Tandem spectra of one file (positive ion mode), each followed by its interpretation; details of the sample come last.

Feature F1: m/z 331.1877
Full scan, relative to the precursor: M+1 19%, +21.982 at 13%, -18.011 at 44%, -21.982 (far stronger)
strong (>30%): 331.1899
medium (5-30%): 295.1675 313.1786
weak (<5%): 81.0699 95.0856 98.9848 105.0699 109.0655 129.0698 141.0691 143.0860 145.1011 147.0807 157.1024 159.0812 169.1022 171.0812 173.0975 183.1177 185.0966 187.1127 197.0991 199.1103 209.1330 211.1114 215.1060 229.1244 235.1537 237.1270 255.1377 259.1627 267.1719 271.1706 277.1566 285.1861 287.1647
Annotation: Tentative composition C18H28NaO4+. Another ion of the same compound would help confirm this. Retention 11.4 min. CE 32.
Peak assignments: 81.0699 C6H9+ | 95.0856 C7H11+ | 105.0699 C8H9+ | 109.0655 C7H9O+ | 129.0698 C10H9+ | 141.0691 C11H9+ | 143.0860 C11H11+ | 145.1011 C11H13+ | 147.0807 C10H11O+ | 159.0812 C11H11O+ | 169.1022 C13H13+ | 171.0812 C12H11O+ | 187.1127 C13H15O+ | 199.1103 C12H16NaO+ | 209.1330 C16H17+ | 211.1114 C15H15O+ | 267.1719 C17H24NaO+ loss of CH2O2 + H2O | 313.1786 C18H26NaO3+ loss of H2O | 331.1899 C18H28NaO4+ precursor

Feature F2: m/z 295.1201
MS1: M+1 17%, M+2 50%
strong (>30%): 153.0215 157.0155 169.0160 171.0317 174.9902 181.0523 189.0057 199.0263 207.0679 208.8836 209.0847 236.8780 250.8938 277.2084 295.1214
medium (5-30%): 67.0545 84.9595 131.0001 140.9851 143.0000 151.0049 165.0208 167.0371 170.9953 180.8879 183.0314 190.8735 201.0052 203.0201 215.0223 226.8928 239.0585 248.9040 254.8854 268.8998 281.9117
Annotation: Losses from the precursor: C4H8 to 239.0585. Fragments with one fitting formula: 67.0545 C5H7+. Retention 11.3 min. CE 32.

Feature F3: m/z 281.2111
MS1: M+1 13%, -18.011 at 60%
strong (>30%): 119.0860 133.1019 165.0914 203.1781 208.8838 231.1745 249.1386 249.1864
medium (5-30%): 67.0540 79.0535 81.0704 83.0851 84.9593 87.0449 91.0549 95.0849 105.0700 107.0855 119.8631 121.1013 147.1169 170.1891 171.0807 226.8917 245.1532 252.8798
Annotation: Composition C17H29O3+; not identified further. Retention 11.3 min. CE 32.
Ranked candidates for C17H28O3 [M+H]+: COC(=O)CCCC(C)C1CCC2C(=O)CCCC21C (14%) | 1,9-Caryolanediol 9-acetate, CC(=O)OC1CCC2(O)CC1(C)CCC1C2CC1(C)C (6%) | CC(=O)OCC1(O)CCC2C1CC(C)(C)CC1CC12C (5%) | other (75%)
Peak assignments: 67.0540 C5H7+ | 79.0535 C6H7+ | 81.0704 C6H9+ | 83.0851 C6H11+ | 87.0449 C4H7O2+ | 91.0549 C7H7+ | 95.0849 C7H11+ | 105.0700 C8H9+ | 107.0855 C8H11+ | 119.0860 C9H11+ | 121.1013 C9H13+ | 133.1019 C10H13+ | 147.1169 C11H15+ | 165.0914 C10H13O2+ | 231.1745 C16H23O+ loss of CH6O2

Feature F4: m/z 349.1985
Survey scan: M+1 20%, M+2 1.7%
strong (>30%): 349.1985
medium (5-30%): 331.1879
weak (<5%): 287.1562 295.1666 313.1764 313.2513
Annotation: Tentative composition C18H30NaO5+. Retention 11.4 min. CE 32.
Peak assignments: 331.1879 C18H28NaO4+ loss of H2O | 349.1985 C18H30NaO5+ precursor

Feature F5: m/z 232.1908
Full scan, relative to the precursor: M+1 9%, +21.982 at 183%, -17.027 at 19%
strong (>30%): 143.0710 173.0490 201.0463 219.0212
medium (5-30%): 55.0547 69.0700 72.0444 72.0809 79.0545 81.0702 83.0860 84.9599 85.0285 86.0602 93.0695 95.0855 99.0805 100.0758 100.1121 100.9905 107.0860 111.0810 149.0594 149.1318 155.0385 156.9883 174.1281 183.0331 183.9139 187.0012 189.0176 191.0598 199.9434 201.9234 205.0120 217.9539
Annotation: Composition C12H26NO3+; not identified further. Another ion of the same compound would help confirm this. Some main peaks are unassigned, so the spectrum may be mixed. Retention 11.4 min. CE 32.

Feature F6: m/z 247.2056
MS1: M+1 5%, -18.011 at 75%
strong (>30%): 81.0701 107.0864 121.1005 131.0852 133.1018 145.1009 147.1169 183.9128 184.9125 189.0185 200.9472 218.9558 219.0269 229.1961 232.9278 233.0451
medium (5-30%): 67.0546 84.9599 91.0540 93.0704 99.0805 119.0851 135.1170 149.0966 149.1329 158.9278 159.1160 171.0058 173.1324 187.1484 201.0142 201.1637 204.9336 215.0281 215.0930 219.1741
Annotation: Losses from the precursor: H2O to 229.1961, C2H4 to 219.1741, C2H6O to 201.1637. Fragments with one fitting formula: 173.1324 C13H17+, 149.1329 C11H17+, 149.0966 C10H13O+, 147.1169 C11H15+, 145.1009 C11H13+, 135.1170 C10H15+, 133.1018 C10H13+, 131.0852 C10H11+, 119.0851 C9H11+, 99.0805 C6H11O+, 93.0704 C7H9+, 91.0540 C7H7+, 81.0701 C6H9+, 67.0546 C5H7+. Retention 11.3 min. CE 32.

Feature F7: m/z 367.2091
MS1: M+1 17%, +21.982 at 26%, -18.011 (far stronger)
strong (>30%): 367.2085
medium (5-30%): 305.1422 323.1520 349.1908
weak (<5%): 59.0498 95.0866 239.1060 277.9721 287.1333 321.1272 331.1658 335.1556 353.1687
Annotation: Tentative composition C18H32NaO6+. This scan alone may not settle the call. Retention 11.4 min. CE 32.

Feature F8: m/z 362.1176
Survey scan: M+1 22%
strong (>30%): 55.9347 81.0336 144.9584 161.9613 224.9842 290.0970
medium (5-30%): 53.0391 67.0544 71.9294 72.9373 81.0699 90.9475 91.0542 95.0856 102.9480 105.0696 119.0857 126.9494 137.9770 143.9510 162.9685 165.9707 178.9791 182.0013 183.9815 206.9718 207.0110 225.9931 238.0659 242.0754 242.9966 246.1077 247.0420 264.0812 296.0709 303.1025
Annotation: Likely iron adduct ion: FeC18H26O4+. Retention 11.4 min. CE 32.

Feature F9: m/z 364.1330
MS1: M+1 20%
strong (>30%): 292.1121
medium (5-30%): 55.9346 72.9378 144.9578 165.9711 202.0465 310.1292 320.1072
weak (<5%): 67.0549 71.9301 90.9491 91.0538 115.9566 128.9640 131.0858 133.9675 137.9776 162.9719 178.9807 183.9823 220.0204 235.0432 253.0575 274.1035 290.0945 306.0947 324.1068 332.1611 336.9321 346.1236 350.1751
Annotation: Likely iron adduct ion: FeC15H31NO3Cl+. Retention 11.3 min. CE 32.

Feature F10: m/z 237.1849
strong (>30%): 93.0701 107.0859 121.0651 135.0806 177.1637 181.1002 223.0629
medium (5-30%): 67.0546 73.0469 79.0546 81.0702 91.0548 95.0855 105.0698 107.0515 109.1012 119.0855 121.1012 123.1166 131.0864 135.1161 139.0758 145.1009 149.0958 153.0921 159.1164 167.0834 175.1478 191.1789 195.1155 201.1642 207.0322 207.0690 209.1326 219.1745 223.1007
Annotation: C15H25O2+; most likely C15H24O2 as [M+H]+. No structure assigned. The spectrum may be mixed. Retention 11.4 min. CE 32.
Peak assignments: 67.0546 C5H7+ | 79.0546 C6H7+ | 81.0702 C6H9+ | 91.0548 C7H7+ | 93.0701 C7H9+ | 95.0855 C7H11+ | 105.0698 C8H9+ | 107.0859 C8H11+ | 109.1012 C8H13+ | 119.0855 C9H11+ | 121.0651 C8H9O+ | 121.1012 C9H13+ | 123.1166 C9H15+ | 135.0806 C9H11O+ | 135.1161 C10H15+ | 139.0758 C8H11O2+ loss of C7H14 | 149.0958 C10H13O+ loss of C5H12O | 153.0921 C9H13O2+ loss of C6H12 | 159.1164 C12H15+ loss of C3H10O2 | 175.1478 C13H19+ loss of C2H6O2 | 177.1637 C13H21+ loss of C2H4O2 | 191.1789 C14H23+ loss of CH2O2 | 201.1642 C15H21+ loss of 2 H2O | 219.1745 C15H23O+ loss of H2O

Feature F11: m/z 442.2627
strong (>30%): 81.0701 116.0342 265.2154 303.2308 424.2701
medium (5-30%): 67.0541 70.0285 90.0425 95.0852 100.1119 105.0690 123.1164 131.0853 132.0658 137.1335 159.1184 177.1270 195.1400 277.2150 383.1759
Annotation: Composition C23H40NO5S+; not identified further. This scan alone may not settle the call. The spectrum may be mixed. Retention 11.4 min. CE 32.

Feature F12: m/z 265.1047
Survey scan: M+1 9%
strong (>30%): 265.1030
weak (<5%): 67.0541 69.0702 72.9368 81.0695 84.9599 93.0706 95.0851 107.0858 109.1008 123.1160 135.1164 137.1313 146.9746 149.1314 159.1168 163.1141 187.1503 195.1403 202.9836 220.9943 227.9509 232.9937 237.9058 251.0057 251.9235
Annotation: Fragments with one fitting formula: 135.1164 C10H15+, 109.1008 C8H13+, 107.0858 C8H11+, 95.0851 C7H11+, 81.0695 C6H9+, 69.0702 C5H9+, 67.0541 C5H7+. Retention 11.3 min. CE 32.

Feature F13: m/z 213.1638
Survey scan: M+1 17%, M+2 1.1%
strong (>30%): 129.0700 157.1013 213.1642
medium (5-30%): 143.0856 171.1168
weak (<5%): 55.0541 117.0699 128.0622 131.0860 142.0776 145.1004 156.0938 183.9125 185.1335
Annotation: Composition C16H21+; not identified further. This scan alone may not settle the call. Retention 11.4 min. CE 32.
Peak assignments: 129.0700 C10H9+ loss of C6H12 | 131.0860 C10H11+ loss of C6H10 | 143.0856 C11H11+ loss of C5H10 | 157.1013 C12H13+ loss of C4H8 | 171.1168 C13H15+ loss of C3H6 | 213.1642 C16H21+ precursor

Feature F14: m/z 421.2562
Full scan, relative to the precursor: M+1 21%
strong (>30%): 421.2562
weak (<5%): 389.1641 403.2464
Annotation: C22H38NaO6+; most likely C22H38O6 as [M+Na]+. No structure assigned. Retention 11.4 min. CE 32.
Peak assignments: 403.2464 C22H36NaO5+ loss of H2O | 421.2562 C22H38NaO6+ precursor

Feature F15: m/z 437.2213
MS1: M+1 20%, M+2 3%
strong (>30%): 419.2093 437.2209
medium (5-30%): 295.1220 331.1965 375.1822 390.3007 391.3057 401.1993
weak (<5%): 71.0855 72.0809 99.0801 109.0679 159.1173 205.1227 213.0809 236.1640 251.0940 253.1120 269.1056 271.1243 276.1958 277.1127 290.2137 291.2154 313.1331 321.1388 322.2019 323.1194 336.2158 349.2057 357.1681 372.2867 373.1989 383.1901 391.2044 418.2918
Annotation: Losses from the precursor: 2 H2O to 401.1993, 3 H2O to 383.1901. Fragments with one fitting formula: 72.0809 C4H10N+. Retention 11.4 min. CE 32.

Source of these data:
Acquired on: Thermo Q Exactive HF-X Orbitrap
Run type: pooled QC
Sample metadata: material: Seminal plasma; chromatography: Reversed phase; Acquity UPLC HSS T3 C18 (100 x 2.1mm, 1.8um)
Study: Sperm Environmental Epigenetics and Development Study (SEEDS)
